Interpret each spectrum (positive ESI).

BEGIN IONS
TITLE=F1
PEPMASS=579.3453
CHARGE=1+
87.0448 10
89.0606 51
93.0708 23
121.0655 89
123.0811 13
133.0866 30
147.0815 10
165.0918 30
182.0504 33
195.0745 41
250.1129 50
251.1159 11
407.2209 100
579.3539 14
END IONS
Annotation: Low-mass fragments fit 133.0866 C6H13O3+, 123.0811 C8H11O+, 121.0655 C8H9O+, 93.0708 C7H9+, 89.0606 C4H9O2+, 87.0448 C4H7O2+. Possible markers: 133.0866 (polyethylene glycol unit), 89.0606 (polyethylene glycol unit). Formula: undetermined. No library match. Eluted at 5.0 min.

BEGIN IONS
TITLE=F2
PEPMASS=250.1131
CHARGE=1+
134.0467 4 C5H4N5+ (loss of C6H12S)
182.0503 100 C6H8N5S+ (loss of C5H8)
194.0503 15 C7H8N5S+ (loss of C4H8)
250.1131 56 C11H16N5S+ (precursor)
END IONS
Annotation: Tentatively N-(3-methylbut-2-enyl)-2-methylsulfanyl-7H-purin-6-amine, CSc1nc(NCC=C(C)C)c2[nH]cnc2n1 (C11H15N5S, [M+H]+). Eluted at 5.0 min.
Candidates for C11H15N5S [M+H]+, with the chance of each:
  N-(3-methylbut-2-enyl)-2-methylsulfanyl-7H-purin-6-amine, CSc1nc(NCC=C(C)C)c2[nH]cnc2n1, p=0.61
  not listed, p=0.39

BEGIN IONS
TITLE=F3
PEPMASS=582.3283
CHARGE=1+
79.0552 68 C6H7+
81.0708 68 C6H9+
91.0550 65 C7H7+
93.0707 62 C7H9+
105.0706 72 C8H9+
117.0706 82 C9H9+
129.0705 77 C10H9+
131.0861 95 C10H11+
143.0861 59 C11H11+
155.0861 65 C12H11+
169.1017 70 C13H13+
181.1018 61 C14H13+
349.2173 100
367.2277 100
END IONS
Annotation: Best ion formula, uncertain: C30H48NO10+. Eluted at 5.1 min.

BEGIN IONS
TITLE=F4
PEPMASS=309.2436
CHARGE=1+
81.0708 25 C6H9+
85.0657 16 C5H9O+
93.0707 14 C7H9+
105.0343 13 C7H5O+
105.0707 11 C8H9+
107.0863 21 C8H11+
109.1020 17 C8H13+
121.1018 15 C9H13+ (loss of C10H20O3)
123.0811 21 C8H11O+ (loss of C11H22O2)
125.0967 14 C8H13O+ (loss of C11H20O2)
133.1017 19 C10H13+ (loss of C9H20O3)
143.1072 13 C8H15O2+ (loss of C11H18O)
144.0450 100
149.1330 12 C11H17+ (loss of C8H16O3)
END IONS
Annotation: C19H33O3+; most likely C19H32O3 as [M+H]+. No structure assigned. Eluted at 5.1 min.

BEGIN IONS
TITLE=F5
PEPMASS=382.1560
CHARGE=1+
182.0503 59 C6H8N5S+
194.0503 26 C7H8N5S+ (loss of C9H16O4)
250.1130 100 C11H16N5S+ (piece *n1cnc2c(NCC=C(C)C)nc(SC)nc21)
382.1557 39 C16H24N5O4S+ (precursor)
END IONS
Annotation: Likely CSc1nc(NCC=C(C)C)c2ncn(C3OC(CO)C(O)C3O)c2n1 (C16H23N5O4S, [M+H]+). Eluted at 5.1 min.
Candidates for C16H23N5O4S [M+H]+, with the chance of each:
  CSc1nc(NCC=C(C)C)c2ncn(C3OC(CO)C(O)C3O)c2n1, p=0.77
  not listed, p=0.23

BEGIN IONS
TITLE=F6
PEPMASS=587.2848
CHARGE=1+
203.0534 8 C6H12NaO6+
217.1203 1 C12H18NaO2+
241.0843 1 C13H14NaO3+
243.0999 3 C13H16NaO3+
313.1789 2 C18H26NaO3+
363.1942 2 C22H28NaO3+
389.2090 1
407.2207 26 C24H32NaO4+ (loss of C6H12O6)
409.2364 15 C24H34NaO4+ (loss of C6H10O6)
421.1476 1 C19H26NaO9+ (loss of C11H18O)
569.2715 1
587.2849 100 C30H44NaO10+ (precursor)
END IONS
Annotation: [M+Na]+ of C30H44O10; a weak lead is Macrolactin R, CC1CCCC=CC=CC(O)CC(O)CC=CC=CC(OC2OC(CO)C(O)C(O)C2O)CC=CC=CC(=O)O1 or something close to it. Eluted at 5.1 min.
Candidates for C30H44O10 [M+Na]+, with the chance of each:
  Macrolactin R, CC1CCCC=CC=CC(O)CC(O)CC=CC=CC(OC2OC(CO)C(O)C(O)C2O)CC=CC=CC(=O)O1, p=0.27
  Bamemacrolactin C, CC1CCC(O)C=CC=CCCC(O)CC=CC=CC(OC2OC(CO)C(O)C(O)C2O)CC=CC=CC(=O)O1, p=0.05
  not listed, p=0.68

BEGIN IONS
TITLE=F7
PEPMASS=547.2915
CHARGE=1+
79.0551 77 C6H7+
81.0708 64 C6H9+
91.0551 84 C7H7+
93.0707 99 C7H9+
95.0864 62 C7H11+
105.0707 97 C8H9+
117.0706 80 C9H9+
129.0705 76 C10H9+
131.0862 100 C10H11+
143.0861 60 C11H11+
155.0862 73 C12H11+
167.0862 58 C13H11+
181.1018 58 C14H13+
349.2174 68 C24H29O2+ (loss of C6H14O7)
END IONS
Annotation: Best ion formula, uncertain: C30H43O9+. Eluted at 5.2 min.

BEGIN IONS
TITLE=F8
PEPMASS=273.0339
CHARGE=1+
111.9859 5 C4H2NOS+ (loss of C9H7NO2)
129.9963 21 C4H4NO2S+ (piece *c1nc(C(=O)O)cs1)
144.0450 100 C9H6NO+ (piece *C(=O)c1c[nH]c2ccccc12)
273.0338 17 C13H9N2O3S+ (precursor)
END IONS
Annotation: Likely Indolokine A5, O=C(O)c1csc(C(=O)c2c[nH]c3ccccc23)n1 (C13H8N2O3S, [M+H]+). Likely class: Indoles and derivatives. Eluted at 5.2 min.
Candidates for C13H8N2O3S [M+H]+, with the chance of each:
  Indolokine A5, O=C(O)c1csc(C(=O)c2c[nH]c3ccccc23)n1, p=0.74
  1H-indole-3-carbonyl 1,3-thiazole-4-carboxylate, O=C(OC(=O)c1c[nH]c2ccccc12)c1cscn1, p=0.03
  not listed, p=0.23

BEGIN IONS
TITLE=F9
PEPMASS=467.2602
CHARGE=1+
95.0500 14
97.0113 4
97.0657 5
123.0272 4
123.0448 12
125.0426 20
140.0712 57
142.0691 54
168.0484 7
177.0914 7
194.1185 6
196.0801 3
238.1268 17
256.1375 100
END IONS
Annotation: Low-mass fragments fit 140.0712 C7H10NO2+, 123.0448 C7H7O2+, 95.0500 C6H7O+. Ranked ion formulas (unconfirmed): C24H39N2O5S+ (95% of fragment height). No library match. Eluted at 5.2 min.

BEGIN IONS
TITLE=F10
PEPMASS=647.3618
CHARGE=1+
163.0733 28 C6H7N6+
165.0890 30 C6H9N6+
177.0890 100 C7H9N6+
195.0997 30 C7H11N6O+
207.0998 87 C8H11N6O+
223.1308 5
239.1258 20
253.1417 35
269.1365 18
283.1523 49
285.1685 6 C11H21N6O3+
301.1629 10
315.1788 7
521.2712 5 C19H37N8O9+ (loss of C5H10N4)
END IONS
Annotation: Best ion formula, uncertain: C24H47N12O9+. Eluted at 5.2 min.
Candidates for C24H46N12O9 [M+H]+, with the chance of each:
  COCN(COC)c1nc(NCOCNc2nc(N(COC)COC)nc(N(COC)COC)n2)nc(N(COC)COC)n1, p=0.33
  not listed, p=0.67

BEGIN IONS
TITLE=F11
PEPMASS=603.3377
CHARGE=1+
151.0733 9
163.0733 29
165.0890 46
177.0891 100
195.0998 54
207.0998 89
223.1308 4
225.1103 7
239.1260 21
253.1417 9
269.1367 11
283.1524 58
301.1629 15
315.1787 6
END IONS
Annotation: Ranked ion formulas (unconfirmed): C28H52NaO12+ (96% of fragment height). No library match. Eluted at 5.2 min.

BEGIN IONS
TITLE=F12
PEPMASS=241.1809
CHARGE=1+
81.0708 31 C6H9+ (loss of C8H16O3)
83.0500 33 C5H7O+ (loss of C9H18O2)
83.0864 25 C6H11+ (loss of C8H14O3)
93.0707 27 C7H9+ (loss of C7H16O3)
95.0863 34 C7H11+ (loss of C7H14O3)
105.0706 25 C8H9+ (loss of C6H16O3)
107.0863 38 C8H11+ (loss of C6H14O3)
109.1019 35 C8H13+ (loss of C6H12O3)
121.1018 34 C9H13+ (loss of C5H12O3)
133.1017 76
139.1123 49 C9H15O+ (loss of C5H10O2)
163.1487 26 C12H19+ (loss of C2H6O3)
223.0874 100
223.1701 38 C14H23O2+ (loss of H2O)
END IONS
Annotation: Composition C14H25O3+; not identified further. Eluted at 5.3 min.

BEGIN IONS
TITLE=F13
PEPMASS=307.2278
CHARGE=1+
79.0552 28 C6H7+
81.0708 52 C6H9+
83.0501 37 C5H7O+
91.0551 26 C7H7+
93.0708 100 C7H9+
95.0864 80 C7H11+
97.0657 19 C6H9O+
105.0707 45 C8H9+
107.0863 33 C8H11+
109.1019 42 C8H13+ (loss of C11H18O3)
133.1018 73 C10H13+ (loss of C9H18O3)
141.0916 48 C8H13O2+ (loss of C11H18O)
149.1331 32 C11H17+ (loss of C8H14O3)
151.1124 25 C10H15O+ (loss of C9H16O2)
END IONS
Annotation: A weak lead: MG 16:3, C19H32O4, [M+H-H2O]+. Eluted at 5.3 min.

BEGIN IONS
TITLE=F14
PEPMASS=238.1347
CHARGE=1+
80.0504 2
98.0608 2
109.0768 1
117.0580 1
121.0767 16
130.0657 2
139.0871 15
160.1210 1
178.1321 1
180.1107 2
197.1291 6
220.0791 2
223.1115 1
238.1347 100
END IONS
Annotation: Best ion formula, uncertain: C15H16N3+. This spectrum alone may not be enough to confirm it. Eluted at 5.3 min.

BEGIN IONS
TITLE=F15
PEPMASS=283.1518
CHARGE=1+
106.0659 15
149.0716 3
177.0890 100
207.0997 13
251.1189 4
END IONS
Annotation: Low-mass fragments fit 106.0659 C7H8N+. Formula: undetermined. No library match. Eluted at 5.3 min.

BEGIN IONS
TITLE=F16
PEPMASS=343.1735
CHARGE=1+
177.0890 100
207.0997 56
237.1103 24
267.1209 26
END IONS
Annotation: Ranked ion formulas (unconfirmed): C15H28NaO7+ (96% of fragment height). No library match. Eluted at 5.3 min.

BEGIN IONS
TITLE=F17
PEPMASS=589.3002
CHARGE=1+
151.0735 3 C7H12NaO2+
163.0734 4 C8H12NaO2+
165.0891 4 C8H14NaO2+
173.0719 2
177.0890 7 C9H14NaO2+
195.0996 4 C9H16NaO3+
203.0533 5 C6H12NaO6+
207.1001 6 C10H16NaO3+
219.1366 3 C12H20NaO2+
239.1259 3 C11H20NaO4+
365.2104 4 C22H30NaO3+
409.2364 47 C24H34NaO4+ (loss of C6H12O6)
411.2520 40 C24H36NaO4+ (loss of C6H10O6)
589.2992 100 C30H46NaO10+ (precursor)
END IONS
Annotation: Best ion formula, uncertain: C30H46NaO10+. Eluted at 5.3 min.

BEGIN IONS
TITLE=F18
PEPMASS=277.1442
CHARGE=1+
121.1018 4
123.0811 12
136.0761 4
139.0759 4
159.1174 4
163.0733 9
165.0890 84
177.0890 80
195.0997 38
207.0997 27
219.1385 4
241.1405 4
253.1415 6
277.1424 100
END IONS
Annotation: Low-mass fragments fit 159.1174 C12H15+, 123.0811 C8H11O+, 121.1018 C9H13+. Formula: undetermined. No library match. Eluted at 5.3 min.

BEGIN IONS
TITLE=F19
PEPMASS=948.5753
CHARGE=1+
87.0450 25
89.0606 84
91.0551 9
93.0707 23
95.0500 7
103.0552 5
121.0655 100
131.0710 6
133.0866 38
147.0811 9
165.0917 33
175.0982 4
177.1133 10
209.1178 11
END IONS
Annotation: Low-mass fragments fit 133.0866 C6H13O3+, 131.0710 C6H11O3+, 121.0655 C8H9O+, 95.0500 C6H7O+, 93.0707 C7H9+, 91.0551 C7H7+, 89.0606 C4H9O2+, 87.0450 C4H7O2+. Possible markers: 133.0866 (polyethylene glycol unit), 89.0606 (polyethylene glycol unit). Formula: undetermined. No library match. Eluted at 5.3 min.

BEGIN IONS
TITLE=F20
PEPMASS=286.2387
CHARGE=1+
81.0708 40 C6H9+
95.0864 38 C7H11+ (loss of C9H21NO3)
98.0609 16 C5H8NO+ (loss of C11H24O2)
120.0815 68 C8H10N+ (loss of C8H22O3)
130.0658 6
132.1026 17 C6H14NO2+ (loss of C10H18O)
137.1330 14 C10H17+ (loss of C6H15NO3)
154.1596 50 C10H20N+ (loss of C6H12O3)
211.1337 10
233.1547 8
245.1294 100
251.1650 8
268.2281 56 C16H30NO2+ (loss of H2O)
286.2398 9 C16H32NO3+ (precursor)
END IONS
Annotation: Composition C16H32NO3+; not identified further. Eluted at 5.4 min.

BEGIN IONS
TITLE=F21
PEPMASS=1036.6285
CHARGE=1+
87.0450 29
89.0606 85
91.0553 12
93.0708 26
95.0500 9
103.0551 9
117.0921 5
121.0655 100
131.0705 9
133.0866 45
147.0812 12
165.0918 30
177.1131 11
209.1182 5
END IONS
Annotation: Low-mass fragments fit 133.0866 C6H13O3+, 121.0655 C8H9O+, 103.0551 C8H7+, 95.0500 C6H7O+, 93.0708 C7H9+, 91.0553 C7H7+, 89.0606 C4H9O2+, 87.0450 C4H7O2+. Possible markers: 133.0866 (polyethylene glycol unit), 89.0606 (polyethylene glycol unit). Formula: undetermined. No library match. Eluted at 5.4 min.

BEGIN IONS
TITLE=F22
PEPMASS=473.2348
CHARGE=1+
177.0890 15
207.0997 8
221.1154 4
251.1260 2
275.1237 2
319.1505 2
349.1612 3
351.1761 9
381.1871 8 C14H26N6NaO5+ (loss of C3H8O3)
383.2027 3 C14H28N6NaO5+ (loss of C3H6O3)
411.1976 11 C15H28N6NaO6+ (loss of C2H6O2)
413.2134 6 C15H30N6NaO6+ (loss of C2H4O2)
443.2240 9 C16H32N6NaO7+ (loss of CH2O)
473.2350 100 C17H34N6NaO8+ (precursor)
END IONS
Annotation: Best ion formula, uncertain: C17H34N6NaO8+. Eluted at 5.4 min.

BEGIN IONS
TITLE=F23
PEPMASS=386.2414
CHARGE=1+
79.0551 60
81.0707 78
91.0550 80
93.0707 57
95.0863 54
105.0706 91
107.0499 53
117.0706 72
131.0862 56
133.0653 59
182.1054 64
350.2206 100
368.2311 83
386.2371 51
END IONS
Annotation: Best ion formula, uncertain: C24H33O4+. The selected precursor is its M+1 isotope peak. Eluted at 5.4 min.

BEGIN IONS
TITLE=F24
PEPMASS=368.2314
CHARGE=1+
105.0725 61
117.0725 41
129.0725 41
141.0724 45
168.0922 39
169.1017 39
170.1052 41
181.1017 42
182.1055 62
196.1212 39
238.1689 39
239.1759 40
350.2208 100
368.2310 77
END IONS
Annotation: Composition C24H31O3+; not identified further. The selected precursor is its M+1 isotope peak. Eluted at 5.4 min.

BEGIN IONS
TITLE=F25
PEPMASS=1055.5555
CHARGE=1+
87.0562 33 C3H7N2O+
136.0763 100 C8H10NO+
167.0823 40 C8H11N2O2+
196.2068 88 C13H26N+
208.1087 24 C10H14N3O2+
209.0930 29 C10H13N2O3+
212.1037 71 C9H14N3O3+
233.0926 26 C12H13N2O3+
278.1147 33 C13H16N3O4+
283.2390 40 C16H31N2O2+
299.1355 23
325.2497 26 C18H33N2O3+
1038.5292 23 C49H72N11O14+ (loss of NH3)
1055.5530 25 C49H75N12O14+ (precursor)
END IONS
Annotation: [M+H]+ of C49H74N12O14; a weak lead is Subtulene A, CC(C)CCCC=CCCCCC1CC(=O)NC(CC(N)=O)C(=O)NC(Cc2ccc(O)cc2)C(=O)NC(CC(N)=O)C(=O)NC(CCC(N)=O)C(=O)N2CCCC2C(=O)NC(CC(N)=O)C(=O)NC(CO)C(=O)N1 or something close to it. Eluted at 5.4 min.
Candidates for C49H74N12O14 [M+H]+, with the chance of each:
  Subtulene A, CC(C)CCCC=CCCCCC1CC(=O)NC(CC(N)=O)C(=O)NC(Cc2ccc(O)cc2)C(=O)NC(CC(N)=O)C(=O)NC(CCC(N)=O)C(=O)N2CCCC2C(=O)NC(CC(N)=O)C(=O)NC(CO)C(=O)N1, p=0.31
  not listed, p=0.69

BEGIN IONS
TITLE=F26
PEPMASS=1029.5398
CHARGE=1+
87.0562 36 C3H7N2O+
101.0718 42 C4H9N2O+
136.0762 93 C8H10NO+
153.0664 34 C7H9N2O2+
184.2068 100 C12H26N+
198.0880 57 C8H12N3O3+
209.1909 37 C14H25O+
233.0930 27 C12H13N2O3+
267.1098 33
271.2395 32 C15H31N2O2+
295.2395 25 C17H31N2O2+
313.2497 32 C17H33N2O3+
1012.5164 29 C47H70N11O14+ (loss of NH3)
1029.5448 29 C47H73N12O14+ (precursor)
END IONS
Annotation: Best ion formula, uncertain: C47H73N12O14+. Eluted at 5.4 min.
Candidates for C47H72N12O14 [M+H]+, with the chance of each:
  Mixirin C, CCC(C)CCCCCCC1CC(=O)NC(CC(N)=O)C(=O)NC(Cc2ccc(O)cc2)C(=O)NC(CC(N)=O)C(=O)NC(CCC(N)=O)C(=O)NC(CO)C(=O)NC(CC(N)=O)C(=O)N2CCCC2C(=O)N1, p=0.10
  not listed, p=0.90

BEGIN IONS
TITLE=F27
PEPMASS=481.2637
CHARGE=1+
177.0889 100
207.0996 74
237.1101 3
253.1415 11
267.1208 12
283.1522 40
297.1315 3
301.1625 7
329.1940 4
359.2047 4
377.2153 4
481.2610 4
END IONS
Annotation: Formula: undetermined. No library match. Eluted at 5.5 min.

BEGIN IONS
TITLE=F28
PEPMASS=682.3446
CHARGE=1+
81.0708 34 C6H9+
91.0551 37 C7H7+
93.0707 44 C7H9+
95.0864 34 C7H11+
105.0707 36 C8H9+
117.0706 37 C9H9+
129.0704 46 C10H9+
131.0862 60 C10H11+
155.0861 39 C12H11+
157.1018 35 C12H13+
169.1018 49 C13H13+
181.1018 41 C14H13+
349.2174 100 C24H29O2+
367.2280 87 C24H31O3+
END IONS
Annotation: [M+NH4]+ of C34H48O13; a weak lead is CC1CCCC=CC=CC(O)CC(O)CC=CC=CC(OC2OC(COC(=O)CCC(=O)O)C(O)C(O)C2O)CC=CC=CC(=O)O1 or something close to it. Eluted at 5.5 min.
Candidates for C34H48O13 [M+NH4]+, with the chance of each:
  Macrolactin W, CC1CCCC=CC=CC(O)CC(O)CC=CC=CC(OC(=O)CCC(=O)OC2OC(CO)C(O)C(O)C2O)CC=CC=CC(=O)O1, p=0.16
  CC1CCCC=CC=CC(O)CC(O)CC=CC=CC(OC2OC(COC(=O)CCC(=O)O)C(O)C(O)C2O)CC=CC=CC(=O)O1, p=0.14
  not listed, p=0.70

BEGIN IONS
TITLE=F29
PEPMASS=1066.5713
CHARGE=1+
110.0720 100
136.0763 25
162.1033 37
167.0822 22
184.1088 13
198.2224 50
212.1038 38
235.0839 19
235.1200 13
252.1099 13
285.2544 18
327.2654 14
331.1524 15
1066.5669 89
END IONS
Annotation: Low-mass fragments fit 167.0822 C8H11N2O2+, 162.1033 C9H12N3+, 136.0763 C8H10NO+, 110.0720 C5H8N3+. Possible markers: 136.0763 (tyrosine immonium), 110.0720 (histidine immonium). Formula: undetermined. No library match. Eluted at 5.5 min.

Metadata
Listed for the study as a whole: Epicoccum, Bacillus
MS platform: Q Exactive
Study design: Crude extracts of fungal and bacterial strains isolated from citrus trees under high citrus greening (HLB) pressure were profiled by LC-MS. All strains inhibited Liberibacter crescens in vitro. The design has no replicated comparison groups.
Preparation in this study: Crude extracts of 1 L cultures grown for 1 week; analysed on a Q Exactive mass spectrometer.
This injection: material: crude extract of culture; time: 1 week
Dataset: Florida Citrus Strains crude extracts - 02212020
Tags: citrus
MassIVE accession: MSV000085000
